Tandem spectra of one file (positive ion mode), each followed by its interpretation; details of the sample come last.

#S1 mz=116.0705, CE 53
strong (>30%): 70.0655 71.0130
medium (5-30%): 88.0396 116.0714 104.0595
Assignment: C5H10NO2+; most likely C5H9NO2 as [M+H]+. No structure assigned. Likely class: Carboxylic acids and derivatives. Elutes at 0.8 min.
Assigned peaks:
- 116.0714 C5H10NO2+ precursor
- 88.0396 C3H6NO2+ loss of C2H4
- 71.0130 C3H3O2+ loss of C2H7N
- 70.0655 C4H8N+ loss of CH2O2
Chance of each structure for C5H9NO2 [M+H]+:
- Proline, O=C(O)C1CCCN1 (0.41)
- something else (0.59)

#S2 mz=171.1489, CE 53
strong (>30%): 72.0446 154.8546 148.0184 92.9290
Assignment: Ion formula probably C9H19N2O+. Some main peaks are unassigned, so the spectrum may be mixed. Elutes at 0.7 min.

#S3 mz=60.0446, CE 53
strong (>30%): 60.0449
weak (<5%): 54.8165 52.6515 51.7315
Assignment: Ion formula probably C2H6NO+. Possibly formed in the source. Elutes at 0.4 min.

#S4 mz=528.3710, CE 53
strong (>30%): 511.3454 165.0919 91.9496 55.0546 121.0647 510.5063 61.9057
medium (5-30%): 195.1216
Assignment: Ion formula probably C29H54NO5S+. Elutes at 0.8 min.
Assigned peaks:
- 511.3454 C29H51O5S+ loss of NH3
- 195.1216 C12H19S+
- 165.0919 C10H13O2+
- 121.0647 C8H9O+
- 55.0546 C4H7+

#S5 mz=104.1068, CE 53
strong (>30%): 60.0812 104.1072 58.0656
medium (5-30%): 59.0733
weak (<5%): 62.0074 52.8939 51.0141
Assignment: [M]+ of C5H14NO; a weak lead is Choline, C[N+](C)(C)CCO or something close to it. Likely class: Organonitrogen compounds. Elutes at 0.8 min.
Assigned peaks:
- 104.1072 C5H14NO+ precursor
- 60.0812 C3H10N+ loss of C2H4O
- 58.0656 C3H8N+ loss of C2H6O
Chance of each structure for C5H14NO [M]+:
- Choline, C[N+](C)(C)CCO (0.47)
- something else (0.53)

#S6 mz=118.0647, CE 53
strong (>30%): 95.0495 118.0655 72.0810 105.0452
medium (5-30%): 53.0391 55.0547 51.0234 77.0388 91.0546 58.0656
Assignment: Composition C8H8N+; not identified further. Elutes at 1.0 min.

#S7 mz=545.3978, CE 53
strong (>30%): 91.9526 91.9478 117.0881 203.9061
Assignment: Ion formula probably C29H57N2O5S+. This ion alone may not settle the call. Some main peaks are unassigned, so the spectrum may be mixed. Elutes at 0.8 min.

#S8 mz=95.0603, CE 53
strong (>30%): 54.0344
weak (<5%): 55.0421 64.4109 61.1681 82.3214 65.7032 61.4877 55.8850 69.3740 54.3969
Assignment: Composition C5H7N2+; not identified further. Elutes at 0.8 min.
Assigned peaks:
- 54.0344 C3H4N+ loss of C2H3N

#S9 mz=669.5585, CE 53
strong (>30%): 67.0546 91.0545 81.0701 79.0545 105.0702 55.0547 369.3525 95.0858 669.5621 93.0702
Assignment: Ion formula probably C47H73O2+. Elutes at 0.9 min.
Assigned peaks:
- 669.5621 C47H73O2+ precursor
- 369.3525 C27H45+
- 105.0702 C8H9+
- 95.0858 C7H11+
- 93.0702 C7H9+
- 91.0545 C7H7+
- 81.0701 C6H9+
- 79.0545 C6H7+
- 67.0546 C5H7+
- 55.0547 C4H7+
Chance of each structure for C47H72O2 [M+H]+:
- CC(C=CC1=C(C)CCCC1(C)C)=CC=CC(C)=CC(=O)OC1CCC2(C)C(=CCC3C4CC(C(C)CCCC(C)C)CC4(C)CCC32)C1 (0.39)
- CC(C=CC1=C(C)CCCC1(C)C)=CC=CC(C)=CC(=O)OC1CCC2(C)C(=CCC3C2CCC2(C)C(C(C)CCCC(C)C)CCC32)C1 (0.05)
- something else (0.56)

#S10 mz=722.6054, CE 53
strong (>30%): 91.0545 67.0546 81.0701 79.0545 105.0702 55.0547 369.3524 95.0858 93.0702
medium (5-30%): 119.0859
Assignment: Candidate ion formulas, none certain: C47H80NO4+ (100% of fragment height). Top candidate: [M+NH4]+ of C47H76O4. If C47H80NO4+: peaks explained: 369.3524 C27H45+, 119.0859 C9H11+, 105.0702 C8H9+, 95.0858 C7H11+, 93.0702 C7H9+, 91.0545 C7H7+, 81.0701 C6H9+, 79.0545 C6H7+, 67.0546 C5H7+, 55.0547 C4H7+. Elutes at 0.9 min.

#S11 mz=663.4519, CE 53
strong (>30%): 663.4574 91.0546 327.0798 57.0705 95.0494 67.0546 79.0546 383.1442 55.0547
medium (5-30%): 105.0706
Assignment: C42H64O4P+; most likely C42H63O4P as [M+H]+. No structure assigned. Likely class: Organic phosphoric acids and derivatives. This scan alone may not settle the call. Elutes at 0.9 min.
Assigned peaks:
- 663.4574 C42H64O4P+ precursor
- 327.0798 C18H16O4P+
- 105.0706 C8H9+
- 95.0494 C6H7O+
- 91.0546 C7H7+
- 79.0546 C6H7+
- 67.0546 C5H7+
- 57.0705 C4H9+
- 55.0547 C4H7+
Chance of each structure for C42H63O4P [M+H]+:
- Tris(2,4-di-tert-butylphenyl)phosphate, CC(C)(C)c1ccc(OP(=O)(Oc2ccc(C(C)(C)C)cc2C(C)(C)C)Oc2ccc(C(C)(C)C)cc2C(C)(C)C)c(C(C)(C)C)c1 (0.20)
- tris(3,4-ditert-butylphenyl) phosphate, CC(C)(C)c1ccc(OP(=O)(Oc2ccc(C(C)(C)C)c(C(C)(C)C)c2)Oc2ccc(C(C)(C)C)c(C(C)(C)C)c2)cc1C(C)(C)C (0.03)
- tris[4-(2,4,4-trimethylpentan-2-yl)phenyl] phosphate, CC(C)(C)CC(C)(C)c1ccc(OP(=O)(Oc2ccc(C(C)(C)CC(C)(C)C)cc2)Oc2ccc(C(C)(C)CC(C)(C)C)cc2)cc1 (0.03)
- something else (0.74)

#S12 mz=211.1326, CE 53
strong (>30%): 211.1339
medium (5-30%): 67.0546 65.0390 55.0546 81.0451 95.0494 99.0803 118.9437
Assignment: C12H19O3+; most likely C12H18O3 as [M+H]+. No structure assigned. Elutes at 0.7 min.
Assigned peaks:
- 211.1339 C12H19O3+ precursor
- 99.0803 C6H11O+
- 95.0494 C6H7O+
- 67.0546 C5H7+
- 65.0390 C5H5+
- 55.0546 C4H7+
Chance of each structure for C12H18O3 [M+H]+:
- Jasmonic acid, CCC=CCC1C(=O)CCC1CC(=O)O (0.30)
- something else (0.70)

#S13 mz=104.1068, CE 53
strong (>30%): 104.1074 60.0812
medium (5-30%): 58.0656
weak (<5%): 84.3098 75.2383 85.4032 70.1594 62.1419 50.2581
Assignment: [M]+ of C5H14NO; a weak lead is Choline, C[N+](C)(C)CCO or something close to it. Likely class: Organonitrogen compounds. Elutes at 0.4 min.
Assigned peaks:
- 104.1074 C5H14NO+ precursor
- 60.0812 C3H10N+ loss of C2H4O
- 58.0656 C3H8N+ loss of C2H6O
Chance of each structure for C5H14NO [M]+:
- Choline, C[N+](C)(C)CCO (0.47)
- something else (0.53)

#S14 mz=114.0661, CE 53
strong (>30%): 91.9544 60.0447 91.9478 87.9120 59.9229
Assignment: Ion formula probably C4H8N3O+. Some main peaks are unassigned, so the spectrum may be mixed. The spectrum may be mixed. Elutes at 0.4 min.

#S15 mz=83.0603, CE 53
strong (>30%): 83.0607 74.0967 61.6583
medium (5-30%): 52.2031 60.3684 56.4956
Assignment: Composition C4H7N2+; not identified further. This scan alone may not settle the call. Some main peaks are unassigned, so the spectrum may be mixed. Elutes at 0.8 min.

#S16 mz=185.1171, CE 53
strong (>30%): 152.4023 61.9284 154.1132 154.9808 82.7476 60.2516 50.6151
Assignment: Ion formula probably C10H17O3+. This scan alone may not settle the call. Some main peaks are unassigned, so the spectrum may be mixed. Elutes at 0.8 min.

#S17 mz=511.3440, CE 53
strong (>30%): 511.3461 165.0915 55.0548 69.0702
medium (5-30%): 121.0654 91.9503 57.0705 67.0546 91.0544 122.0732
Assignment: Ion formula probably C29H51O5S+. This ion alone may not settle the call. Elutes at 0.8 min.
Assigned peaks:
- 511.3461 C29H51O5S+ precursor
- 165.0915 C10H13O2+
- 122.0732 C8H10O+•
- 121.0654 C8H9O+
- 91.0544 C7H7+
- 69.0702 C5H9+
- 67.0546 C5H7+
- 57.0705 C4H9+
- 55.0548 C4H7+

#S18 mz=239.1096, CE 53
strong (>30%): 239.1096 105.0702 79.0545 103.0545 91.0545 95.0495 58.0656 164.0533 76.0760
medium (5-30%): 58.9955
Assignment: Not annotated. Elutes at 1.0 min.

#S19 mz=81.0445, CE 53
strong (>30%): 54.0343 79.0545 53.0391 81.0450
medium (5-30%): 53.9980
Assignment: C4H5N2+; most likely C4H4N2 as [M+H]+. No structure assigned. Elutes at 0.9 min.

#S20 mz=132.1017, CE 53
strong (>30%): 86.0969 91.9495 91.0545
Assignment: C6H14NO2+; most likely C6H13NO2 as [M+H]+. No structure assigned. Elutes at 0.8 min.

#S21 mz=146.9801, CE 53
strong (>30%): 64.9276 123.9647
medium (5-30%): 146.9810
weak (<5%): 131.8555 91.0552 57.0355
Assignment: Likely inorganic or metal-containing ion. Elutes at 0.8 min.

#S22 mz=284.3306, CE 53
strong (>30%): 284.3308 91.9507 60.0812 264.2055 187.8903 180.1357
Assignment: Ion formula probably C19H42N+. Some main peaks are unassigned, so the spectrum may be mixed. Elutes at 0.4 min.

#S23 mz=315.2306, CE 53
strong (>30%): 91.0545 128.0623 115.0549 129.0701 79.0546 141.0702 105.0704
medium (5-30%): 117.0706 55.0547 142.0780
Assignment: Composition C21H31O2+; not identified further. The spectrum may be mixed. Elutes at 1.0 min.
Assigned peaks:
- 142.0780 C11H10+•
- 141.0702 C11H9+
- 129.0701 C10H9+
- 128.0623 C10H8+•
- 117.0706 C9H9+
- 115.0549 C9H7+
- 105.0704 C8H9+
- 91.0545 C7H7+
- 79.0546 C6H7+
- 55.0547 C4H7+

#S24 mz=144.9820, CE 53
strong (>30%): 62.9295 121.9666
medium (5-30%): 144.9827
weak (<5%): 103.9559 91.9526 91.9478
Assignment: Likely inorganic or metal-containing ion. Elutes at 0.8 min.

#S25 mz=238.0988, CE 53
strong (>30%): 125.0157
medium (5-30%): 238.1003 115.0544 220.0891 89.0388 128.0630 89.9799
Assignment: [M+H]+ of C13H16ClNO; probably Ketamine, CNC1(c2ccccc2Cl)CCCCC1=O or a near isomer. Likely class: Benzene and substituted derivatives. Elutes at 0.8 min.
Assigned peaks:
- 238.1003 C13H17ClNO+ precursor
- 220.0891 C13H15ClN+ loss of H2O
- 125.0157 C7H6Cl+
- 115.0544 C9H7+
- 89.0388 C7H5+
Chance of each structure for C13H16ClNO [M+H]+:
- Ketamine, CNC1(c2ccccc2Cl)CCCCC1=O (0.44)
- 2-(4-chlorophenyl)-2-(methylamino)cyclohexan-1-one, CNC1(c2ccc(Cl)cc2)CCCCC1=O (0.04)
- something else (0.52)

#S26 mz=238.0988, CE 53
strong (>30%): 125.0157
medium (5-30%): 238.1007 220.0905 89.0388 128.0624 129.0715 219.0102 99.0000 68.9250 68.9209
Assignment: [M+H]+ of C13H16ClNO; probably Ketamine, CNC1(c2ccccc2Cl)CCCCC1=O or a near isomer. Likely class: Benzene and substituted derivatives. Elutes at 0.5 min.
Assigned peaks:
- 238.1007 C13H17ClNO+ precursor
- 220.0905 C13H15ClN+ loss of H2O
- 128.0624 C10H8+•
- 125.0157 C7H6Cl+
- 99.0000 C5H4Cl+
- 89.0388 C7H5+
Chance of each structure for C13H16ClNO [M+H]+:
- Ketamine, CNC1(c2ccccc2Cl)CCCCC1=O (0.43)
- 2-(4-chlorophenyl)-2-(methylamino)cyclohexan-1-one, CNC1(c2ccc(Cl)cc2)CCCCC1=O (0.04)
- something else (0.53)

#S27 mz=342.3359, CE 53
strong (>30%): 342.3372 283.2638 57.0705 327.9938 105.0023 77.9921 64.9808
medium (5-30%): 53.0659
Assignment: Composition C21H44NO2+; not identified further. Elutes at 0.9 min.

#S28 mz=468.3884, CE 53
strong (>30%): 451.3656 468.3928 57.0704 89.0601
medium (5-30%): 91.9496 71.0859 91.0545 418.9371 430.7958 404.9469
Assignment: [M+NH4]+ of C24H50O7; a weak lead is Hexaethylene glycol monododecyl ether, CCCCCCCCCCCCOCCOCCOCCOCCOCCOCCO or something close to it. Elutes at 1.0 min.
Assigned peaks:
- 468.3928 C24H54NO7+ precursor
- 451.3656 C24H51O7+ loss of NH3
- 91.0545 C7H7+
- 71.0859 C5H11+
- 57.0704 C4H9+
Chance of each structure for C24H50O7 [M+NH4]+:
- Hexaethylene glycol monododecyl ether, CCCCCCCCCCCCOCCOCCOCCOCCOCCOCCO (0.66)
- something else (0.34)

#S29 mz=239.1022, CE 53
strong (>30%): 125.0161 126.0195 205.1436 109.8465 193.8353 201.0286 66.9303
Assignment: Ion formula probably C11H15N2O4+. Some main peaks are unassigned, so the spectrum may be mixed. Elutes at 0.4 min.

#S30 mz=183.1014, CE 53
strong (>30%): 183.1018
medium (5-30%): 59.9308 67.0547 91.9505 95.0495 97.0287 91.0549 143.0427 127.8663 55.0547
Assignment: C10H15O3+; most likely C10H14O3 as [M+H]+. No structure assigned. Elutes at 0.7 min.
Assigned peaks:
- 183.1018 C10H15O3+ precursor
- 97.0287 C5H5O2+ loss of C5H10O
- 95.0495 C6H7O+ loss of C4H8O2
- 91.0549 C7H7+ loss of C3H8O3
- 67.0547 C5H7+
- 55.0547 C4H7+

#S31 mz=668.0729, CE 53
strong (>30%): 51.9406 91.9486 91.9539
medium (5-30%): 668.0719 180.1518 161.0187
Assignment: Likely inorganic or metal-containing ion. Elutes at 0.6 min.

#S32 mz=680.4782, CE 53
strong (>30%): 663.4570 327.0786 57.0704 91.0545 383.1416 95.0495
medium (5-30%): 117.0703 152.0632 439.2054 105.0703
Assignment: [M+NH4]+ of C42H63O4P; probably Tris(2,4-di-tert-butylphenyl)phosphate, CC(C)(C)c1ccc(OP(=O)(Oc2ccc(C(C)(C)C)cc2C(C)(C)C)Oc2ccc(C(C)(C)C)cc2C(C)(C)C)c(C(C)(C)C)c1 or a near isomer. Likely class: Organic phosphoric acids and derivatives. Elutes at 0.9 min.
Assigned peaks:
- 663.4570 C42H64O4P+ loss of NH3
- 439.2054 C26H32O4P+
- 383.1416 C22H24O4P+
- 327.0786 C18H16O4P+
- 117.0703 C9H9+
- 105.0703 C8H9+
- 95.0495 C6H7O+
- 91.0545 C7H7+
- 57.0704 C4H9+
Chance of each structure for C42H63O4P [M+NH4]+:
- Tris(2,4-di-tert-butylphenyl)phosphate, CC(C)(C)c1ccc(OP(=O)(Oc2ccc(C(C)(C)C)cc2C(C)(C)C)Oc2ccc(C(C)(C)C)cc2C(C)(C)C)c(C(C)(C)C)c1 (0.34)
- tris(3,5-ditert-butylphenyl) phosphate, CC(C)(C)c1cc(OP(=O)(Oc2cc(C(C)(C)C)cc(C(C)(C)C)c2)Oc2cc(C(C)(C)C)cc(C(C)(C)C)c2)cc(C(C)(C)C)c1 (0.06)
- tris[4-(2,4,4-trimethylpentan-2-yl)phenyl] phosphate, CC(C)(C)CC(C)(C)c1ccc(OP(=O)(Oc2ccc(C(C)(C)CC(C)(C)C)cc2)Oc2ccc(C(C)(C)CC(C)(C)C)cc2)cc1 (0.05)
- tris(3,4-ditert-butylphenyl) phosphate, CC(C)(C)c1ccc(OP(=O)(Oc2ccc(C(C)(C)C)c(C(C)(C)C)c2)Oc2ccc(C(C)(C)C)c(C(C)(C)C)c2)cc1C(C)(C)C (0.03)
- something else (0.52)

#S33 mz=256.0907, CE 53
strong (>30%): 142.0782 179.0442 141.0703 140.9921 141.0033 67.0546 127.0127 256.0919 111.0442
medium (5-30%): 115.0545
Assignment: Ion formula probably C13H17ClNO2+. The selected precursor is its M+2 isotope peak. Elutes at 1.0 min.

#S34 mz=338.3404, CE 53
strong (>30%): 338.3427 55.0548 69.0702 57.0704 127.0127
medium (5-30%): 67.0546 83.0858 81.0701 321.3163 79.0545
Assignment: Ion formula probably C22H44NO+. Elutes at 0.9 min.
Assigned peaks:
- 338.3427 C22H44NO+ precursor
- 321.3163 C22H41O+ loss of NH3
- 83.0858 C6H11+
- 81.0701 C6H9+
- 79.0545 C6H7+
- 69.0702 C5H9+
- 67.0546 C5H7+
- 57.0704 C4H9+
- 55.0548 C4H7+

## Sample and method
Organism: Rattus norvegicus
MS platform: Thermo Q Exactive Orbitrap
Health: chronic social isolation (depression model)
Material: serum
Time: 3 weeks treatment
Treatment: vehicle (saline)
Run details: group: Chronic social isolation
Study: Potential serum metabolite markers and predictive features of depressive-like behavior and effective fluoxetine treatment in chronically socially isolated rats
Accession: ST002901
